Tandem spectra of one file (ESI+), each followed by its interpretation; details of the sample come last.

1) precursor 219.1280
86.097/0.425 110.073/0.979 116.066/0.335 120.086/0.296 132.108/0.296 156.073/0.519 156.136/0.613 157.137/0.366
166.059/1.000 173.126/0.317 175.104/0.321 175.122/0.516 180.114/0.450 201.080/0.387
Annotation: By mass alone: 86.097 C5H12N+. Commonly read as 86.097 (leucine or isoleucine immonium), though other structures fit. Retention 0.8 min.

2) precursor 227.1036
86.099/0.030 116.072/0.129 118.088/0.029 120.082/0.029 141.102/0.053[C7H13N2O+ (C3H2O3 lost)] 169.099/0.053[C8H13N2O2+ (C2H2O2 lost)] 181.097/0.271[C9H13N2O2+ (CH2O2 lost)] 183.115/0.032
209.092/1.000[C10H13N2O3+ (H2O lost)] 210.096/0.102 211.109/0.575 212.104/0.028 227.103/0.808[precursor]
Annotation: Best ion formula, uncertain: C10H15N2O4+. (p = 0.66). Retention 0.9 min.
Structure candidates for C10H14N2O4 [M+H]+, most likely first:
Cyclo(Pro-Glu), O=C(O)CCC1NC(=O)C2CCCN2C1=O, p=0.35
other, p=0.65

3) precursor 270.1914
166.123/0.015 182.161/0.018 183.150/0.158[C10H19N2O+ (C2H5N3O lost)] 210.160/0.014 211.142/0.434 212.143/0.042 225.168/0.013 253.167/0.039[C12H21N4O2+ (NH3 lost)]
270.191/1.000[precursor]
Annotation: Tentatively cyclo(L-Leu-Arg), CC(C)CC1NC(=O)C(CCCNC(=N)N)NC1=O or a related isomer (C12H23N5O2, [M+H]+). Likely class: Carboxylic acids and derivatives. (p = 0.51). Retention 1.0 min.
Structure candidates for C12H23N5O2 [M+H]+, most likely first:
cyclo(L-Leu-Arg), CC(C)CC1NC(=O)C(CCCNC(=N)N)NC1=O, p=0.36
CCC(C)C1NC(=O)C(CCCNC(=N)N)NC1=O (in silico), p=0.08
other, p=0.56

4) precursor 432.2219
146.057/0.024 159.091/0.035 170.057/0.022 188.070/0.849[C11H10NO2+] 189.073/0.114 205.096/1.000[C11H13N2O2+] 206.102/0.109 211.105/0.027
228.134/0.042[C10H18N3O3+] 231.168/0.020 245.124/0.028 430.247/0.021
Annotation: Tentatively CC(C)CC(NC(=O)C(N)CC(N)=O)C(=O)NC(Cc1c[nH]c2ccccc12)C(=O)O or a related isomer (C21H29N5O5, [M+H]+). Likely class: Polypeptides. (p = 0.52). Retention 1.0 min.
Structure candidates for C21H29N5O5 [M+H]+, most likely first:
CC(C)CC(NC(=O)C(N)CC(N)=O)C(=O)NC(Cc1c[nH]c2ccccc12)C(=O)O, p=0.23
CCC(C)C(NC(=O)C(N)CC(N)=O)C(=O)NC(Cc1c[nH]c2ccccc12)C(=O)O, p=0.07
other, p=0.70

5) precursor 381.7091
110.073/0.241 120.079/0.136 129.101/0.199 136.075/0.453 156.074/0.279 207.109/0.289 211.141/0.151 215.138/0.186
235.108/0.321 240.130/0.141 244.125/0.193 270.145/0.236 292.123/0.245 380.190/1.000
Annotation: No confident match or formula. Retention 1.0 min.

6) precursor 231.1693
86.059/0.010[C4H8NO+] 86.096/0.245[C5H12N+] 87.105/0.023 116.070/0.080[C5H10NO2+] 117.075/0.028 118.086/0.024[C5H12NO2+] 129.104/0.027[C6H13N2O+] 173.132/0.012
185.162/0.054 213.162/0.016 214.161/0.012 215.137/0.010 229.152/0.016 231.170/1.000[precursor]
Annotation: C11H23N2O3+; most likely C11H22N2O3 as [M+H]+. No structure assigned. Likely class: Carboxylic acids and derivatives. (p = 0.84). Retention 1.0 min.

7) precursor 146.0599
90.048/0.014 91.031/0.019 91.054/0.009 92.064/0.021 93.073/0.017 113.093/0.017 118.065/0.380[C8H8N+ (CO lost)] 128.076/0.018
130.090/0.019 146.059/1.000[precursor]
Annotation: Composition C9H8NO+; not identified further. A better scan would help confirm this. (p = 0.98). Retention 1.0 min.

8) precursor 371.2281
84.077/0.036 129.101/0.056[C6H13N2O+] 130.085/0.045[C6H12NO2+] 147.070/0.052 147.113/0.070[C6H15N2O2+] 185.125/0.037 187.107/0.047[C8H15N2O3+] 188.071/0.122[C11H10NO2+]
197.127/0.116[C10H17N2O2+] 199.182/0.063[C11H23N2O+] 251.149/0.035[C12H19N4O2+] 326.180/0.039 334.120/0.037 371.229/1.000[precursor]
Annotation: Best ion formula, uncertain: C17H31N4O5+. A better scan would help confirm this. (p = 0.74). Retention 1.1 min.

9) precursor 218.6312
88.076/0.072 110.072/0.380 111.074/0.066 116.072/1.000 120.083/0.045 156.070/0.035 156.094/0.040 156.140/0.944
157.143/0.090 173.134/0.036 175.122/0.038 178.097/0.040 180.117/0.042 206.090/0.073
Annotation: No confident match or formula. Retention 1.1 min.

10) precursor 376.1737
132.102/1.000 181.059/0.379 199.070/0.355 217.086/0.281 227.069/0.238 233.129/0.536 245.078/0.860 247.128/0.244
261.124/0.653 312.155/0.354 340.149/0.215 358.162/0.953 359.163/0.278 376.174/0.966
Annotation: Neutral losses: H2O to 358.162. Retention 1.1 min.

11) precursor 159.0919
112.114/0.019 113.100/0.015 118.061/0.027 130.069/0.023 132.082/0.113[C9H10N+ (HCN lost)] 133.076/0.015[C8H9N2+ (C2H2 lost)] 142.063/0.041[C10H8N+ (NH3 lost)] 159.091/1.000[precursor]
Annotation: C10H11N2+; most likely C10H10N2 as [M+H]+. No structure assigned. (p = 0.78). Retention 1.1 min.
Structure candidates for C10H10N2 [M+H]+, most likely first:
1,2,3,4-tetrahydropyrrolo[2,3-b]indole, c1ccc2c3c([nH]c2c1)NCC3, p=0.14
other, p=0.86

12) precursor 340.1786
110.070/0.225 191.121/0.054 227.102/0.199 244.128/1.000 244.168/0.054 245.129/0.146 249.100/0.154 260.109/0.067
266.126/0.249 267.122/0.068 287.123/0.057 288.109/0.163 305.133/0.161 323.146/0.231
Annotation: Best ion formula, uncertain: C18H22N5O2+. A better scan would help confirm this. Some main peaks are unassigned, so the spectrum may be mixed. Retention 1.1 min.

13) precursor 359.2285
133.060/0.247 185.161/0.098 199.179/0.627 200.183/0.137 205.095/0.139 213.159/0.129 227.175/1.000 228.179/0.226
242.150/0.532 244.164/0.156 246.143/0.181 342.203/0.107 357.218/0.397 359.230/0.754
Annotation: Neutral losses: NH3 to 342.203. Formula candidates: C16H31N4O5+ (score 0.27, explains 76%). Retention 1.1 min.

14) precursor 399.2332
148.063/0.027 158.091/0.077 175.118/0.056[C6H15N4O2+] 188.070/0.146[C11H10NO2+] 189.076/0.021 197.128/0.107[C10H17N2O2+] 205.097/0.176[C11H13N2O2+] 206.101/0.037
225.119/0.024[C6H17N4O5+] 229.119/0.020[C10H17N2O4+] 271.188/0.019 332.143/0.028 382.209/0.020[C17H28N5O5+ (NH3 lost)] 399.234/1.000[precursor]
Annotation: Best ion formula, uncertain: C17H31N6O5+. The call may need more than this one scan. (p = 0.57). Retention 1.2 min.

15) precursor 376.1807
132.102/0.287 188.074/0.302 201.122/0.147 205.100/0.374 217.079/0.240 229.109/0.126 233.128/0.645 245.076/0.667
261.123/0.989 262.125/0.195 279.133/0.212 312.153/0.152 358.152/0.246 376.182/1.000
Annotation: Unknown. Retention 1.2 min.

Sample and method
Organism or sample type: Staphylococcus gallinarum
Mass spectrometer: maXis
Study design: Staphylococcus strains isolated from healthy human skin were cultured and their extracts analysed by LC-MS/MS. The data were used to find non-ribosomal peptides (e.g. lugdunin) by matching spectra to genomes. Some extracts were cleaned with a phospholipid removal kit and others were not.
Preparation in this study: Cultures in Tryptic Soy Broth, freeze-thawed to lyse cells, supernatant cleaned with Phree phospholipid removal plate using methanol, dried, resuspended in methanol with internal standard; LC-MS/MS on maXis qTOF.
Material: bacterial culture supernatant extract
Setting: healthy human skin isolate
Medium: Tryptic Soy Broth
Extract: methanol
Data set: Staphylococcus healthy skin isolates
